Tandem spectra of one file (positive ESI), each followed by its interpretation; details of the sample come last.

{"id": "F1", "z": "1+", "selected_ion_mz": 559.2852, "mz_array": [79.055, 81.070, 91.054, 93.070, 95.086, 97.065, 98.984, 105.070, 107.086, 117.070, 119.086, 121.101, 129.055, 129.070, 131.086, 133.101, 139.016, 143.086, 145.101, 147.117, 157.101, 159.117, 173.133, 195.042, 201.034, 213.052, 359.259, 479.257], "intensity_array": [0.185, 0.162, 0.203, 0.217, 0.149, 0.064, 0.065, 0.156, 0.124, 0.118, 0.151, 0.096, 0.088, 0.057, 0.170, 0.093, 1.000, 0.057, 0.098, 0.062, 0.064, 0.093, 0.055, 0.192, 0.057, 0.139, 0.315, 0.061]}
Ion formula probably C28H48O7PS+. Retention 576 s.
Peak formulas, by exact mass: 479.257 C26H40O6P+ loss of C2H8OS; 359.259 C23H35O3+; 213.052 C6H14O6P+; 195.042 C6H12O5P+; 173.133 C13H17+; 159.117 C12H15+; 157.101 C12H13+; 147.117 C11H15+; 145.101 C11H13+; 143.086 C11H11+; 139.016 C3H8O4P+; 133.101 C10H13+; 131.086 C10H11+; 129.070 C10H9+; 129.055 C6H9O3+; 121.101 C9H13+; 119.086 C9H11+; 117.070 C9H9+; 107.086 C8H11+; 105.070 C8H9+; 98.984 H4O4P+; 97.065 C6H9O+; 95.086 C7H11+; 93.070 C7H9+; 91.054 C7H7+; 81.070 C6H9+; 79.055 C6H7+

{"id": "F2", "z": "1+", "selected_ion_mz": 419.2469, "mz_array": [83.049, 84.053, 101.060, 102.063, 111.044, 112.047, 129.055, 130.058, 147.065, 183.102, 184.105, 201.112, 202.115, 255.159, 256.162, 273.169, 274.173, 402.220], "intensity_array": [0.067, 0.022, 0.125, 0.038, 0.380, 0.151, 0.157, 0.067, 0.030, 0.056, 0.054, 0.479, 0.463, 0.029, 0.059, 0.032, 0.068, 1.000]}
Ion formula probably C20H36NO8+. The selected precursor is its M+1 isotope peak. Retention 577 s.

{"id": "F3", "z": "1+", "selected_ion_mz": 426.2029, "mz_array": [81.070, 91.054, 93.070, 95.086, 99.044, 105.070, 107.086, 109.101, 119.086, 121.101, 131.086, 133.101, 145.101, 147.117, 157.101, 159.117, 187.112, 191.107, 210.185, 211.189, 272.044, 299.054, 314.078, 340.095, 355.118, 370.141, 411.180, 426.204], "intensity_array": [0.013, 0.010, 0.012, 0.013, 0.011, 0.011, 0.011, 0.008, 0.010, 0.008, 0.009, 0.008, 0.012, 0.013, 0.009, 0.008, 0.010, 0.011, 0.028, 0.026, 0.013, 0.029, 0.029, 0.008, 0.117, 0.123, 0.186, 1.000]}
Ranked ion formulas (unconfirmed): C23H28N3O5+ (95% of fragment height). Top candidate: [M+H]+ of C23H27N3O5. Assuming C23H28N3O5+: fragment formulas: 370.141 C19H20N3O5+, 314.078 C15H12N3O5+, 191.107 C12H15O2+, 187.112 C13H15O+, 159.117 C12H15+, 157.101 C12H13+, 147.117 C11H15+, 145.101 C11H13+, 133.101 C10H13+, 131.086 C10H11+, 121.101 C9H13+, 119.086 C9H11+, 109.101 C8H13+, 107.086 C8H11+, 105.070 C8H9+, 99.044 C5H7O2+, 95.086 C7H11+, 93.070 C7H9+, 91.054 C7H7+, 81.070 C6H9+. Precursor loses C4H8 to 370.141. Retention 578 s.

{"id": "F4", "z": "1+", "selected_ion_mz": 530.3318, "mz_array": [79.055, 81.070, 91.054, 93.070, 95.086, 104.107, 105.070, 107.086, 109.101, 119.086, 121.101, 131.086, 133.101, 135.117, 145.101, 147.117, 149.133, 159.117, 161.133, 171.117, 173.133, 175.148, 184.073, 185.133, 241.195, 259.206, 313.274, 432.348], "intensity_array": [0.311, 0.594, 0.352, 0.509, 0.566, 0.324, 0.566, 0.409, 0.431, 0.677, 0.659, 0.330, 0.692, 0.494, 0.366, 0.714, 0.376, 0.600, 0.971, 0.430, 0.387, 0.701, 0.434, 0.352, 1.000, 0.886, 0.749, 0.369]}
Ranked ion formulas (unconfirmed): C27H48NO9+ (100% of fragment height). Fragments with one fitting formula: 173.133 C13H17+, 171.117 C13H15+, 161.133 C12H17+, 159.117 C12H15+, 149.133 C11H17+, 147.117 C11H15+, 145.101 C11H13+, 135.117 C10H15+, 133.101 C10H13+, 131.086 C10H11+, 121.101 C9H13+, 119.086 C9H11+, 109.101 C8H13+, 107.086 C8H11+, 105.070 C8H9+, 104.107 C5H14NO+, 95.086 C7H11+, 93.070 C7H9+, 91.054 C7H7+, 81.070 C6H9+, 79.055 C6H7+. Possible markers: 104.107 (choline), 91.054 (benzyl or tropylium). Retention 579 s.

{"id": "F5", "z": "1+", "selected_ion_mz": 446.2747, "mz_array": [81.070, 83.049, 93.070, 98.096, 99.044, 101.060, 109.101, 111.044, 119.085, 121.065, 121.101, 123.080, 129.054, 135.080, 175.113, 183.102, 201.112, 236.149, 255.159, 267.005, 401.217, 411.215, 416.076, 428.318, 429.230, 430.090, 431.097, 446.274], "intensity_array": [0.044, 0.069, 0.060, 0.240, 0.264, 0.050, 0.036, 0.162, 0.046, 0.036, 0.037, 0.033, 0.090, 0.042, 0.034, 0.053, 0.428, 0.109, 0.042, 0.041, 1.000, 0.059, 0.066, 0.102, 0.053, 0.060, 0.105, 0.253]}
Ion formula probably C22H40NO8+. A better scan would help confirm this. Retention 580 s.
Peak formulas, by exact mass: 446.274 precursor; 401.217 C20H33O8+ loss of C2H7N; 255.159 C14H23O4+; 236.149 C10H22NO5+; 201.112 C10H17O4+; 183.102 C10H15O3+; 135.080 C9H11O+; 129.054 C6H9O3+; 119.085 C9H11+; 111.044 C6H7O2+; 101.060 C5H9O2+; 99.044 C5H7O2+; 93.070 C7H9+; 83.049 C5H7O+; 81.070 C6H9+

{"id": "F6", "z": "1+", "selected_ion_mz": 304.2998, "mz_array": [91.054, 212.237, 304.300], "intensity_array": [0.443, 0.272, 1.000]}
Benzododecinium, CCCCCCCCCCCC[N+](C)(C)Cc1ccccc1 or a close isomer (C21H38N, [M]+). Likely class: Benzene and substituted derivatives. Retention 581 s.
Ranked candidates for C21H38N [M]+: Benzododecinium, CCCCCCCCCCCC[N+](C)(C)Cc1ccccc1: 97%; not listed: 3%
Peak formulas, by exact mass: 304.300 precursor; 212.237 C14H30N+ loss of C7H8; 91.054 C7H7+

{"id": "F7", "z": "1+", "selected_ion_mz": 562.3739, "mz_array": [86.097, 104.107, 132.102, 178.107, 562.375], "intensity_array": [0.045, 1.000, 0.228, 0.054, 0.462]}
[M+H]+ of C32H51NO7; a weak lead is LDGCC 22:6, CCC=CCC=CCC=CCC=CCC=CCC=CCCC(=O)OCC(O)COC(OCC[N+](C)(C)C)C(=O)[O-] or something close to it. Likely class: Glycerolipids. Retention 581 s.
Ranked candidates for C32H51NO7 [M+H]+: LDGCC 22:6, CCC=CCC=CCC=CCC=CCC=CCC=CCCC(=O)OCC(O)COC(OCC[N+](C)(C)C)C(=O)[O-]: 67%; CCC=CCC=CCC=CCC=CCC=CCC=CCCC(=O)OC(CO)COC(OCC[N+](C)(C)C)C(=O)[O-] (in silico): 3%; not listed: 30%
Peak formulas, by exact mass: 562.375 precursor; 178.107 C7H16NO4+; 132.102 C6H14NO2+; 104.107 C5H14NO+; 86.097 C5H12N+

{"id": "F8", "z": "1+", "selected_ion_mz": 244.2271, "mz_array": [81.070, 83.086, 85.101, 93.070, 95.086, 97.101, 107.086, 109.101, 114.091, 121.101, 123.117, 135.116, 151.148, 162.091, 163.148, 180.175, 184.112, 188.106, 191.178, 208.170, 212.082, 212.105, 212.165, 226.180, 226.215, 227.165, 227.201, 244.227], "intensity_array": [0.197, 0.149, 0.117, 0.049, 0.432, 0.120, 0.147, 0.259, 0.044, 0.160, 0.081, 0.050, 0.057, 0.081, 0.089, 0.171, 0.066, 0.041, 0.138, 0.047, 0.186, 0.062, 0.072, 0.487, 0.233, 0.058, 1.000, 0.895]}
[M+H]+ of C14H29NO2; a weak lead is N-lauroylethanolamine, CCCCCCCCCCCC(=O)NCCO or something close to it. Likely class: Organonitrogen compounds. Retention 582 s.
Peak formulas, by exact mass: 244.227 precursor; 227.201 C14H27O2+ loss of NH3; 180.175 C12H22N+ loss of C2H8O2; 163.148 C12H19+ loss of C2H11NO2; 151.148 C11H19+ loss of C3H11NO2; 123.117 C9H15+; 121.101 C9H13+; 114.091 C6H12NO+; 109.101 C8H13+; 107.086 C8H11+; 97.101 C7H13+; 95.086 C7H11+; 93.070 C7H9+; 85.101 C6H13+; 83.086 C6H11+; 81.070 C6H9+

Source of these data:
Source given for the study: Ocean Environmental Samples
Acquired on: Q Exactive
Sample: method: Q Exactive
Study: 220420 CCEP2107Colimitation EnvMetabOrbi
